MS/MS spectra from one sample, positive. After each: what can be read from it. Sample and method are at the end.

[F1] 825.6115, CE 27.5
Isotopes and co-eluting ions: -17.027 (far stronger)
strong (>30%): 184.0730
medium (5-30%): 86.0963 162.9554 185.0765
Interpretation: Tentative composition C46H86N2O8P+. This ion alone may not settle the call. Eluted at 18.8 min.
Assigned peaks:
  m/z 86.0963 C5H12N+

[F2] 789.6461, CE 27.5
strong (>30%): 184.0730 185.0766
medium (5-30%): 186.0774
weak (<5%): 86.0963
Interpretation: Tentative composition C44H90N2O7P+. The spectrum may be mixed. Eluted at 18.7 min.
Assigned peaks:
  m/z 86.0963 C5H12N+

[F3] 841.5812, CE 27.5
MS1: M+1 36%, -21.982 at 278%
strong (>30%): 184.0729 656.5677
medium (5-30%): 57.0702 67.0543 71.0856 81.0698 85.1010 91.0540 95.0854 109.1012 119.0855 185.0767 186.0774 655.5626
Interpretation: Low-mass fragments fit 119.0855 C9H11+, 109.1012 C8H13+, 95.0854 C7H11+, 91.0540 C7H7+, 85.1010 C6H13+, 81.0698 C6H9+, 71.0856 C5H11+, 67.0543 C5H7+, 57.0702 C4H9+. No formula scored well. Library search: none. Eluted at 18.6 min.

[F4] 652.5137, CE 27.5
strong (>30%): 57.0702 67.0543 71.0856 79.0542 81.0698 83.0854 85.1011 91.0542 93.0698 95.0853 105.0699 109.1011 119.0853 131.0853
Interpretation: Candidate ion formulas, none certain: C38H70NO7+ (100% of fragment height). Under C38H70NO7+: main product ions: 131.0853 C10H11+, 119.0853 C9H11+, 109.1011 C8H13+, 105.0699 C8H9+, 95.0853 C7H11+, 93.0698 C7H9+, 91.0542 C7H7+, 85.1011 C6H13+, 83.0854 C6H11+, 81.0698 C6H9+, 79.0542 C6H7+, 71.0856 C5H11+, 67.0543 C5H7+, 57.0702 C4H9+. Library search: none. The spectrum may be mixed. Eluted at 18.6 min.

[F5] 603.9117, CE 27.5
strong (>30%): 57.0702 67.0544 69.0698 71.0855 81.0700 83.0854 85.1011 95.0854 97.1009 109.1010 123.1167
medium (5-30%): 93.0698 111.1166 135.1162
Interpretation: Low-mass fragments fit 135.1162 C10H15+, 123.1167 C9H15+, 111.1166 C8H15+, 109.1010 C8H13+, 97.1009 C7H13+, 95.0854 C7H11+, 93.0698 C7H9+, 85.1011 C6H13+, 83.0854 C6H11+, 81.0700 C6H9+, 71.0855 C5H11+, 69.0698 C5H9+, 67.0544 C5H7+, 57.0702 C4H9+. No formula scored well. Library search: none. Eluted at 18.7 min.

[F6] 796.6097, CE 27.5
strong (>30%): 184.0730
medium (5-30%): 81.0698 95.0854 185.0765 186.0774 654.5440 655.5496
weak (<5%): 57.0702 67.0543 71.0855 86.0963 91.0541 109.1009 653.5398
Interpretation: Tentatively the lipid PC O-38:5 (C46H84NO7P, [M+H]+). The selected precursor is its M+2 isotope peak. The spectrum may be mixed. Eluted at 18.6 min.

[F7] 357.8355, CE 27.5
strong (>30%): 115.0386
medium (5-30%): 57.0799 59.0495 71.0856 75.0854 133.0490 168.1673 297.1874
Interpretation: Low-mass fragments fit 115.0386 C5H7O3+, 71.0856 C5H11+, 59.0495 C3H7O+. No formula scored well. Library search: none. Eluted at 18.6 min.

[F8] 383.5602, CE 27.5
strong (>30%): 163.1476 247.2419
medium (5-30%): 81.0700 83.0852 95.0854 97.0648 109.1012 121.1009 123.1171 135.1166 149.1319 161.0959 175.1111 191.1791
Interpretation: Low-mass fragments fit 163.1476 C12H19+, 149.1319 C11H17+, 135.1166 C10H15+, 123.1171 C9H15+, 121.1009 C9H13+, 109.1012 C8H13+, 97.0648 C6H9O+, 95.0854 C7H11+, 83.0852 C6H11+, 81.0700 C6H9+. No formula scored well. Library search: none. Eluted at 18.7 min.

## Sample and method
Acquired on: Thermo Q Exactive Orbitrap
Method: positive mode
Run type: pooled QC
This injection: chromatography: Reversed phase; Imtakt Cadenza CD-C18 (150 x 2.1mm, 3um); genotype: CHCHD10 S55L Het; treatment: High Fat Diet; material: Heart
Data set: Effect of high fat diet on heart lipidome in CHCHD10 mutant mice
